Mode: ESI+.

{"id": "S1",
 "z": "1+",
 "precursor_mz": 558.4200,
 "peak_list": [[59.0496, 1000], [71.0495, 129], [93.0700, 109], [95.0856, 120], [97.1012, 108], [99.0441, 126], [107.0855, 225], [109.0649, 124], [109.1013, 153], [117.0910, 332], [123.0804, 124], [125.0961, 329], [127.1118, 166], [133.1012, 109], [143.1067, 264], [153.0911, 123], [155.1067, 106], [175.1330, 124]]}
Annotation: Likely PPG (9), CC(O)COC(C)COC(C)COC(C)COC(C)COC(C)COC(C)COC(C)COC(C)CO (C27H56O10, [M+NH4]+). Likely class: Organooxygen compounds. Estimated probability 0.88. Eluted at 3.4 min.
Fragment ions: 175.1330 = C9H19O3+; 155.1067 = C9H15O2+; 153.0911 = C9H13O2+; 143.1067 = C8H15O2+; 133.1012 = C10H13+; 127.1118 = C8H15O+; 117.0910 = C6H13O2+; 109.1013 = C8H13+; 109.0649 = C7H9O+; 107.0855 = C8H11+; 99.0441 = C5H7O2+; 97.1012 = C7H13+; 95.0856 = C7H11+; 93.0700 = C7H9+; 71.0495 = C4H7O+; 59.0496 = C3H7O+
Candidates for C27H56O10 [M+NH4]+, with the chance of each: PPG (9), CC(O)COC(C)COC(C)COC(C)COC(C)COC(C)COC(C)COC(C)COC(C)CO, p=88%; not listed, p=12%

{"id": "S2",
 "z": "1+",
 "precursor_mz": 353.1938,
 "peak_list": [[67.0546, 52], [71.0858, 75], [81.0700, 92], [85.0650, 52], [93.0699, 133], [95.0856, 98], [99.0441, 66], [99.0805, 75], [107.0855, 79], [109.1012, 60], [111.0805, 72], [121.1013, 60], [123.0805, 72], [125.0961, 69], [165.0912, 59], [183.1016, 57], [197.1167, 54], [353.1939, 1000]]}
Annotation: Ion formula C19H29O6+; adduct and structure open. A better scan would help confirm this. Estimated probability 0.91. Eluted at 3.4 min.
Fragment ions: 353.1939 = C19H29O6+ precursor; 197.1167 = C11H17O3+; 183.1016 = C10H15O3+; 165.0912 = C10H13O2+; 111.0805 = C7H11O+; 109.1012 = C8H13+; 107.0855 = C8H11+; 99.0805 = C6H11O+; 99.0441 = C5H7O2+; 95.0856 = C7H11+; 93.0699 = C7H9+; 85.0650 = C5H9O+; 81.0700 = C6H9+; 71.0858 = C5H11+; 67.0546 = C5H7+

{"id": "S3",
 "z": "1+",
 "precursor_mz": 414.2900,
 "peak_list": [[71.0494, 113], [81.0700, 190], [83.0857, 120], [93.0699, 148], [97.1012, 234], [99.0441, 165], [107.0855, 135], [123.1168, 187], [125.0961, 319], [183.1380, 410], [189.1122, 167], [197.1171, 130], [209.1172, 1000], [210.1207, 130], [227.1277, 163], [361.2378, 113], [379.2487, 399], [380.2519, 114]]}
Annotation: By mass alone: 123.1168 C9H15+, 107.0855 C8H11+, 97.1012 C7H13+, 93.0699 C7H9+, 83.0857 C6H11+, 81.0700 C6H9+. No confident formula. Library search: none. Eluted at 3.4 min.

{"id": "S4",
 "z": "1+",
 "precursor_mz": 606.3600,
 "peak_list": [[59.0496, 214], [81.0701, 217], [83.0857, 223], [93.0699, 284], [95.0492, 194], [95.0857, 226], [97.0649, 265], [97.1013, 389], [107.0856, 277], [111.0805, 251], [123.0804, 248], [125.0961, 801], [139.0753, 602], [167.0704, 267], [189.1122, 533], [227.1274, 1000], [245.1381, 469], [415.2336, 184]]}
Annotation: By mass alone: 107.0856 C8H11+, 97.1013 C7H13+, 95.0857 C7H11+, 93.0699 C7H9+, 83.0857 C6H11+, 81.0701 C6H9+, 59.0496 C3H7O+. Tentative formulas, best first: C33H52NO9+, score 0.09. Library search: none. Eluted at 3.3 min.

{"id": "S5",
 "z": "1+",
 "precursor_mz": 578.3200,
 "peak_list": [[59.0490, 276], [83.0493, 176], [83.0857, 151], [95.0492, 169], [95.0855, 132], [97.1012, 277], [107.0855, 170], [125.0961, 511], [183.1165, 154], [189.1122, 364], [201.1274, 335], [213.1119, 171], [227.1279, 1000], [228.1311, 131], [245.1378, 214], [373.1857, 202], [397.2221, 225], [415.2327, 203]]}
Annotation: Ion formula probably C27H48NO12+. Eluted at 3.4 min.
Fragment ions: 415.2327 = C21H35O8+; 397.2221 = C21H33O7+; 373.1857 = C18H29O8+; 245.1378 = C12H21O5+; 227.1279 = C12H19O4+; 213.1119 = C11H17O4+; 201.1274 = C14H17O+; 189.1122 = C9H17O4+; 183.1165 = C14H15+; 107.0855 = C8H11+; 97.1012 = C7H13+; 95.0855 = C7H11+; 95.0492 = C6H7O+; 83.0857 = C6H11+; 83.0493 = C5H7O+; 59.0490 = C3H7O+

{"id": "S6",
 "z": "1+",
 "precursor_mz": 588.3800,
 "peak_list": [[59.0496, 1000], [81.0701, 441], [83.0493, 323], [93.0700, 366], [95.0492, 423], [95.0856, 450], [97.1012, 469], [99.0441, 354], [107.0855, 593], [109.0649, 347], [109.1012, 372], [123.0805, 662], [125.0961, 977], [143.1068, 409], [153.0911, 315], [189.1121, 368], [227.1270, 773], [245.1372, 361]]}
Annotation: By mass alone: 109.1012 C8H13+, 107.0855 C8H11+, 97.1012 C7H13+, 95.0856 C7H11+, 93.0700 C7H9+, 81.0701 C6H9+, 59.0496 C3H7O+. Tentative formulas, best first: C34H55NO5P+, score 0.12. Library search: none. Eluted at 3.4 min.

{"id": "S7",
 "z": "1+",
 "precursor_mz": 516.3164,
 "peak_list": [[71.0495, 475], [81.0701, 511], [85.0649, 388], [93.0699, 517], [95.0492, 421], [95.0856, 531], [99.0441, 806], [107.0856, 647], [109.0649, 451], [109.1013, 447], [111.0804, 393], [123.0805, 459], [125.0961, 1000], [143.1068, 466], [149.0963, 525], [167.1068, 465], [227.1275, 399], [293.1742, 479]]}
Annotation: Ion formula probably C26H46NO9+. Estimated probability 0.51. Eluted at 3.4 min.
Fragment ions: 293.1742 = C17H25O4+; 227.1275 = C12H19O4+; 167.1068 = C10H15O2+; 149.0963 = C10H13O+; 143.1068 = C8H15O2+; 111.0804 = C7H11O+; 109.1013 = C8H13+; 109.0649 = C7H9O+; 107.0856 = C8H11+; 99.0441 = C5H7O2+; 95.0856 = C7H11+; 95.0492 = C6H7O+; 93.0699 = C7H9+; 85.0649 = C5H9O+; 81.0701 = C6H9+; 71.0495 = C4H7O+
Candidates for C26H42O9 [M+NH4]+, with the chance of each: Pseudomonic acid D, CC(=CC(=O)OCCCCC=CCCC(=O)O)CC1OCC(CC2OC2C(C)C(C)O)C(O)C1O, p=43%; not listed, p=57%

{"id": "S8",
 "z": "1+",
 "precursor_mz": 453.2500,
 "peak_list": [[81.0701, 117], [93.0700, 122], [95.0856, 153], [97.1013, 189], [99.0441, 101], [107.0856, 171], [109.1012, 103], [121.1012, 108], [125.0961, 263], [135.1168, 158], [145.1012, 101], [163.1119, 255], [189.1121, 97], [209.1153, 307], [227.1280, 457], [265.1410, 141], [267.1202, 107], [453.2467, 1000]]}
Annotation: Ion formula probably C24H37O8+. Another ion of the same compound would help confirm this. Estimated probability 0.83. Eluted at 3.3 min.
Fragment ions: 453.2467 = C24H37O8+ precursor; 227.1280 = C12H19O4+; 189.1121 = C9H17O4+; 163.1119 = C11H15O+; 145.1012 = C11H13+; 135.1168 = C10H15+; 109.1012 = C8H13+; 107.0856 = C8H11+; 99.0441 = C5H7O2+; 97.1013 = C7H13+; 95.0856 = C7H11+; 93.0700 = C7H9+; 81.0701 = C6H9+

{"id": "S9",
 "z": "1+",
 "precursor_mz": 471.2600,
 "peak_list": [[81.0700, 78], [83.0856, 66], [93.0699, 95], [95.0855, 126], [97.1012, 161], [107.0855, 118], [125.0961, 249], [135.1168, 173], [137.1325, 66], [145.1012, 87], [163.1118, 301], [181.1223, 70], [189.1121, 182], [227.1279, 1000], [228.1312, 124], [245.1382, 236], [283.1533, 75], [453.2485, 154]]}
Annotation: C24H39O9+; most likely C24H38O9 as [M+H]+. No structure assigned. Estimated probability 0.83. Eluted at 3.4 min.
Fragment ions: 453.2485 = C24H37O8+; 283.1533 = C15H23O5+; 245.1382 = C12H21O5+; 227.1279 = C12H19O4+; 189.1121 = C9H17O4+; 181.1223 = C11H17O2+; 163.1118 = C11H15O+; 145.1012 = C11H13+; 137.1325 = C10H17+; 135.1168 = C10H15+; 107.0855 = C8H11+; 97.1012 = C7H13+; 95.0855 = C7H11+; 93.0699 = C7H9+; 83.0856 = C6H11+; 81.0700 = C6H9+

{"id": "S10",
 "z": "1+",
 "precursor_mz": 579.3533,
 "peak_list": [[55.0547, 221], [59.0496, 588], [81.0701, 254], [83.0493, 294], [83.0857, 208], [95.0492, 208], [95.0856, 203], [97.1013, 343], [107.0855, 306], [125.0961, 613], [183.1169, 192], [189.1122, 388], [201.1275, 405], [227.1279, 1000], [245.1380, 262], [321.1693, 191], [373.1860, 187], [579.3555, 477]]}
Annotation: By mass alone: 107.0855 C8H11+, 97.1013 C7H13+, 95.0856 C7H11+, 83.0857 C6H11+, 81.0701 C6H9+, 59.0496 C3H7O+, 55.0547 C4H7+. Tentative formulas, best first: C32H51O9+, score 0.31. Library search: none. Eluted at 3.4 min.

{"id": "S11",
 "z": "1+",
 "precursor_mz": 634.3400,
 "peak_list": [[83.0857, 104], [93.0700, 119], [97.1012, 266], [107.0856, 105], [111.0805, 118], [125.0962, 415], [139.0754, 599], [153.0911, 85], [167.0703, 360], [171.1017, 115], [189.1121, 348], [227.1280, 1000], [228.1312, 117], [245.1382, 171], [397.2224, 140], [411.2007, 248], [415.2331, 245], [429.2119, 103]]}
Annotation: Ion formula probably C30H52NO13+. Estimated probability 0.69. Eluted at 3.4 min.
Fragment ions: 429.2119 = C21H33O9+; 415.2331 = C21H35O8+; 411.2007 = C21H31O8+; 397.2224 = C21H33O7+; 245.1382 = C12H21O5+; 227.1280 = C12H19O4+; 189.1121 = C9H17O4+; 171.1017 = C9H15O3+; 167.0703 = C9H11O3+; 153.0911 = C9H13O2+; 139.0754 = C8H11O2+; 111.0805 = C7H11O+; 107.0856 = C8H11+; 97.1012 = C7H13+; 93.0700 = C7H9+; 83.0857 = C6H11+

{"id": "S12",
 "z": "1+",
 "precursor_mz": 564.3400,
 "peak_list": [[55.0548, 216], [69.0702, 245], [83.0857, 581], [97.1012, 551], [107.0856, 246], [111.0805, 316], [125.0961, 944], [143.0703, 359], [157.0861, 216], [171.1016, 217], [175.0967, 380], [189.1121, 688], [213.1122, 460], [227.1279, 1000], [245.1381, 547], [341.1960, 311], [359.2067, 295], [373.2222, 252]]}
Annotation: Ion formula probably C27H50NO11+. Eluted at 3.4 min.
Fragment ions: 373.2222 = C19H33O7+; 359.2067 = C18H31O7+; 341.1960 = C18H29O6+; 245.1381 = C12H21O5+; 227.1279 = C12H19O4+; 213.1122 = C11H17O4+; 189.1121 = C9H17O4+; 175.0967 = C8H15O4+; 171.1016 = C9H15O3+; 157.0861 = C8H13O3+; 143.0703 = C7H11O3+; 111.0805 = C7H11O+; 107.0856 = C8H11+; 97.1012 = C7H13+; 83.0857 = C6H11+; 69.0702 = C5H9+; 55.0548 = C4H7+

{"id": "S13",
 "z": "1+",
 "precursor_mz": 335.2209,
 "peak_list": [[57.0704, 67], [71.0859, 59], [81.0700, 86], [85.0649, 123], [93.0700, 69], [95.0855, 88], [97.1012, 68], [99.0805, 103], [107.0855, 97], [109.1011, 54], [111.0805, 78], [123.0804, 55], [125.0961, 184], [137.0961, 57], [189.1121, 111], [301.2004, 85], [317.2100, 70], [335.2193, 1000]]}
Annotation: C18H32NaO4+; most likely C18H32O4 as [M+Na]+. No structure assigned. Estimated probability 0.74. Eluted at 3.4 min.
Fragment ions: 335.2193 = C18H32NaO4+ precursor; 317.2100 = C18H30NaO3+; 189.1121 = C9H17O4+; 137.0961 = C9H13O+; 111.0805 = C7H11O+; 109.1011 = C8H13+; 107.0855 = C8H11+; 99.0805 = C6H11O+; 97.1012 = C7H13+; 95.0855 = C7H11+; 93.0700 = C7H9+; 85.0649 = C5H9O+; 81.0700 = C6H9+; 71.0859 = C5H11+; 57.0704 = C4H9+

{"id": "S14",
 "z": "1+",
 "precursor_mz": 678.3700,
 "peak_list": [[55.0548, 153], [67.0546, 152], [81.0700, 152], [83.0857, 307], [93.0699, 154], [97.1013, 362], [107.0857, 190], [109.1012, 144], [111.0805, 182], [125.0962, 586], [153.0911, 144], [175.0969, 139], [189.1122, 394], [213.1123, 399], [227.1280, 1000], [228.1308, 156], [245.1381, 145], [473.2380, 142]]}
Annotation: By mass alone: 109.1012 C8H13+, 107.0857 C8H11+, 97.1013 C7H13+, 93.0699 C7H9+, 83.0857 C6H11+, 81.0700 C6H9+, 67.0546 C5H7+, 55.0548 C4H7+. Tentative formulas, best first: C32H56NO14+, score 0.30. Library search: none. Eluted at 3.4 min.

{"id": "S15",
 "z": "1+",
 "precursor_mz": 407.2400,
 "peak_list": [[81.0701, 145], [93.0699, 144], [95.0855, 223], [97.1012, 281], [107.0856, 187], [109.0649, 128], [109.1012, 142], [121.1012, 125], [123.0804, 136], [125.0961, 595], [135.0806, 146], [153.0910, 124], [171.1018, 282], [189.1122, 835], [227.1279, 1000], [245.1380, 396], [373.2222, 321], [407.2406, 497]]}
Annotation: By mass alone: 109.1012 C8H13+, 107.0856 C8H11+, 97.1012 C7H13+, 95.0855 C7H11+, 93.0699 C7H9+, 81.0701 C6H9+. Tentative formulas, best first: C23H35O6+, score 0.23. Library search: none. Eluted at 3.3 min.

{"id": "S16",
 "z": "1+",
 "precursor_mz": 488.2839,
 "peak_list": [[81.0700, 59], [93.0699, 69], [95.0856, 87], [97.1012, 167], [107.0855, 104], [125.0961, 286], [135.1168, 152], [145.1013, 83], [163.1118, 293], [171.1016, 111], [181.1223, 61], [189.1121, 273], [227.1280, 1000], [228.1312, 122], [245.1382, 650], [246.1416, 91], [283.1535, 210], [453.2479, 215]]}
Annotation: Ion formula probably C24H42NO9+. Another ion of the same compound would help confirm this. Estimated probability 0.68. Eluted at 3.3 min.
Fragment ions: 453.2479 = C24H37O8+; 283.1535 = C15H23O5+; 245.1382 = C12H21O5+; 227.1280 = C12H19O4+; 189.1121 = C9H17O4+; 181.1223 = C11H17O2+; 171.1016 = C9H15O3+; 163.1118 = C11H15O+; 145.1013 = C11H13+; 135.1168 = C10H15+; 107.0855 = C8H11+; 97.1012 = C7H13+; 95.0856 = C7H11+; 93.0699 = C7H9+; 81.0700 = C6H9+

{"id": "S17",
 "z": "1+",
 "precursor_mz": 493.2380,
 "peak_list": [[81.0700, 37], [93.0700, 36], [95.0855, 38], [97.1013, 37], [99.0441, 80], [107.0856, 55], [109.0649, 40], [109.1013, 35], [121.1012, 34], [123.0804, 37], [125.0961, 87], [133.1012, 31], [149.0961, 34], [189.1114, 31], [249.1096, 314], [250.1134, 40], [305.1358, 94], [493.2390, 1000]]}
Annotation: C24H38NaO9+; most likely C24H38O9 as [M+Na]+. No structure assigned. Estimated probability 0.84. Eluted at 3.3 min.
Fragment ions: 493.2390 = C24H38NaO9+ precursor; 305.1358 = C15H22NaO5+; 249.1096 = C12H18NaO4+; 189.1114 = C9H17O4+; 149.0961 = C10H13O+; 133.1012 = C10H13+; 109.1013 = C8H13+; 109.0649 = C7H9O+; 107.0856 = C8H11+; 99.0441 = C5H7O2+; 97.1013 = C7H13+; 95.0855 = C7H11+; 93.0700 = C7H9+; 81.0700 = C6H9+

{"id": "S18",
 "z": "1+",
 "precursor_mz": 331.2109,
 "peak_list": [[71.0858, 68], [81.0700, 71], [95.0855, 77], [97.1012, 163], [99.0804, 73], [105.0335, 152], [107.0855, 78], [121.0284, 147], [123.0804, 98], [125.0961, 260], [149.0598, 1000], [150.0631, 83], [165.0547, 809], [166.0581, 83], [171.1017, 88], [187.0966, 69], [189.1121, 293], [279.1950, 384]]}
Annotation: C17H31O6+; most likely C17H30O6 as [M+H]+. No structure assigned. Estimated probability 0.74. Eluted at 3.4 min.
Fragment ions: 189.1121 = C9H17O4+; 187.0966 = C9H15O4+; 171.1017 = C9H15O3+; 165.0547 = C9H9O3+; 149.0598 = C9H9O2+; 121.0284 = C7H5O2+; 107.0855 = C8H11+; 105.0335 = C7H5O+; 99.0804 = C6H11O+; 97.1012 = C7H13+; 95.0855 = C7H11+; 81.0700 = C6H9+; 71.0858 = C5H11+

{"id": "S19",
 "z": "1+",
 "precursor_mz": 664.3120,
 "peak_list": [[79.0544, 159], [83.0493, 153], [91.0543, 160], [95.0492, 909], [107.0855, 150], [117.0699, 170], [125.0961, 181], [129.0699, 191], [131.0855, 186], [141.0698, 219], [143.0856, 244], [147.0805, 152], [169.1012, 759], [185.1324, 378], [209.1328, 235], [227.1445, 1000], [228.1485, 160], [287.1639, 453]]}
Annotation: C30H50NO15+; most likely C30H46O15 as [M+NH4]+. No structure assigned. A better scan would help confirm this. Estimated probability 0.71. Eluted at 3.4 min.
Fragment ions: 287.1639 = C18H23O3+; 227.1445 = C16H19O+; 209.1328 = C16H17+; 185.1324 = C14H17+; 169.1012 = C13H13+; 147.0805 = C10H11O+; 143.0856 = C11H11+; 141.0698 = C11H9+; 131.0855 = C10H11+; 129.0699 = C10H9+; 117.0699 = C9H9+; 107.0855 = C8H11+; 95.0492 = C6H7O+; 91.0543 = C7H7+; 83.0493 = C5H7O+; 79.0544 = C6H7+

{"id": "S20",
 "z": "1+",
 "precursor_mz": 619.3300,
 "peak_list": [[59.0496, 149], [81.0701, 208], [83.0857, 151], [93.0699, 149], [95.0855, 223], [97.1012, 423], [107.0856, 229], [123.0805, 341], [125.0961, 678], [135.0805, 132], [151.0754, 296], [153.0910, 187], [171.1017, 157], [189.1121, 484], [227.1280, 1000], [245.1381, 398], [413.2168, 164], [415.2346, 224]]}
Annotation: C30H51O13+; most likely C30H50O13 as [M+H]+. No structure assigned. A better scan would help confirm this. Estimated probability 0.71. Eluted at 3.3 min.
Fragment ions: 415.2346 = C21H35O8+; 413.2168 = C21H33O8+; 245.1381 = C12H21O5+; 227.1280 = C12H19O4+; 189.1121 = C9H17O4+; 171.1017 = C9H15O3+; 153.0910 = C9H13O2+; 151.0754 = C9H11O2+; 135.0805 = C9H11O+; 107.0856 = C8H11+; 97.1012 = C7H13+; 95.0855 = C7H11+; 93.0699 = C7H9+; 83.0857 = C6H11+; 81.0701 = C6H9+; 59.0496 = C3H7O+

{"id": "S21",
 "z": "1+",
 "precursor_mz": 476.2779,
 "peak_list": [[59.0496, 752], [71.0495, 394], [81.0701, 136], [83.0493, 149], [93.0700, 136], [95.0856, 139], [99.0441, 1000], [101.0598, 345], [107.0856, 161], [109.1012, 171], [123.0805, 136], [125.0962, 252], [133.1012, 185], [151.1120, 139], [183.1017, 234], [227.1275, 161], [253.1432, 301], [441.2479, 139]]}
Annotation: By mass alone: 133.1012 C10H13+, 109.1012 C8H13+, 107.0856 C8H11+, 95.0856 C7H11+, 93.0700 C7H9+, 81.0701 C6H9+, 59.0496 C3H7O+. Tentative formulas, best first: C23H43NO7P+, score 0.36; C30H38NO4+, score 0.23. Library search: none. Eluted at 3.4 min.

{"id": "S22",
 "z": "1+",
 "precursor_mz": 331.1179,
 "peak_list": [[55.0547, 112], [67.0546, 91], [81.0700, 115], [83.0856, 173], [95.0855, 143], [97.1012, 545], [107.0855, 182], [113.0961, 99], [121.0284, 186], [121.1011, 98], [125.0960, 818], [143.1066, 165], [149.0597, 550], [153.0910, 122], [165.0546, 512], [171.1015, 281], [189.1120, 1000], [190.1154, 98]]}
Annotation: C18H19O6+; most likely C18H18O6 as [M+H]+. No structure assigned. Estimated probability 0.82. Eluted at 3.3 min.
Fragment ions: 165.0546 = C9H9O3+; 153.0910 = C9H13O2+; 149.0597 = C9H9O2+; 121.0284 = C7H5O2+; 113.0961 = C7H13O+; 107.0855 = C8H11+; 97.1012 = C7H13+; 95.0855 = C7H11+; 83.0856 = C6H11+; 81.0700 = C6H9+; 67.0546 = C5H7+; 55.0547 = C4H7+

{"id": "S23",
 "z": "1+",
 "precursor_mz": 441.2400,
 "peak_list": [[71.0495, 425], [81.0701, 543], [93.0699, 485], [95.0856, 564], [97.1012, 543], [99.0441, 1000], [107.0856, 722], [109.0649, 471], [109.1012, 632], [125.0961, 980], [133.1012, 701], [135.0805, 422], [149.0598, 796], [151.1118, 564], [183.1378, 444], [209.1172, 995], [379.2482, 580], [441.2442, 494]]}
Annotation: Ion formula probably C25H38KO4+. Estimated probability 0.63. Eluted at 3.4 min.
Fragment ions: 441.2442 = C25H38KO4+ precursor; 209.1172 = C12H17O3+; 183.1378 = C11H19O2+; 151.1118 = C10H15O+; 149.0598 = C9H9O2+; 135.0805 = C9H11O+; 133.1012 = C10H13+; 109.1012 = C8H13+; 109.0649 = C7H9O+; 107.0856 = C8H11+; 99.0441 = C5H7O2+; 97.1012 = C7H13+; 95.0856 = C7H11+; 93.0699 = C7H9+; 81.0701 = C6H9+; 71.0495 = C4H7O+

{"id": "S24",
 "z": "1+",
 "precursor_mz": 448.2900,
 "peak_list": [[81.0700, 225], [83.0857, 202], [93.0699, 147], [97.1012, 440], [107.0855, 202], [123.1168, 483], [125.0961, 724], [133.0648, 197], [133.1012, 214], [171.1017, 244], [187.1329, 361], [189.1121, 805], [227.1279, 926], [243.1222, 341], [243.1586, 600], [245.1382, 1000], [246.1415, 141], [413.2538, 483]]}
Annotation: Ion formula probably C22H42NO8+. Eluted at 3.3 min.
Fragment ions: 413.2538 = C22H37O7+; 245.1382 = C12H21O5+; 243.1586 = C13H23O4+; 243.1222 = C12H19O5+; 227.1279 = C12H19O4+; 189.1121 = C9H17O4+; 187.1329 = C10H19O3+; 171.1017 = C9H15O3+; 133.1012 = C10H13+; 133.0648 = C9H9O+; 123.1168 = C9H15+; 107.0855 = C8H11+; 97.1012 = C7H13+; 93.0699 = C7H9+; 83.0857 = C6H11+; 81.0700 = C6H9+

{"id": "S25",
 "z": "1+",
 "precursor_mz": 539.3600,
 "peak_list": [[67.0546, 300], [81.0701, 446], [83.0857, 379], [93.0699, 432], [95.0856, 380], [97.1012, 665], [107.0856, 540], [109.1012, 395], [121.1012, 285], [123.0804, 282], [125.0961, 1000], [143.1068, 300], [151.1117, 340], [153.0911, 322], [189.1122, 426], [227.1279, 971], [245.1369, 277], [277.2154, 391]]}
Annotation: Ion formula probably C30H51O8+. Estimated probability 0.88. Eluted at 3.4 min.
Fragment ions: 277.2154 = C18H29O2+; 245.1369 = C12H21O5+; 227.1279 = C12H19O4+; 189.1122 = C9H17O4+; 153.0911 = C9H13O2+; 151.1117 = C10H15O+; 143.1068 = C8H15O2+; 109.1012 = C8H13+; 107.0856 = C8H11+; 97.1012 = C7H13+; 95.0856 = C7H11+; 93.0699 = C7H9+; 83.0857 = C6H11+; 81.0701 = C6H9+; 67.0546 = C5H7+

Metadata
Organism or sample type: Homo sapiens
MS platform: Q Exactive
Study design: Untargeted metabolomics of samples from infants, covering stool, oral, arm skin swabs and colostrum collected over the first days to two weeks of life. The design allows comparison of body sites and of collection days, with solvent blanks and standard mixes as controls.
Extract: ethanol-water (9:1)
Method: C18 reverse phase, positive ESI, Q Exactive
Time: day 7
Material: arm skin swab
Keywords: SEED, untargeted metabolomics, fecal
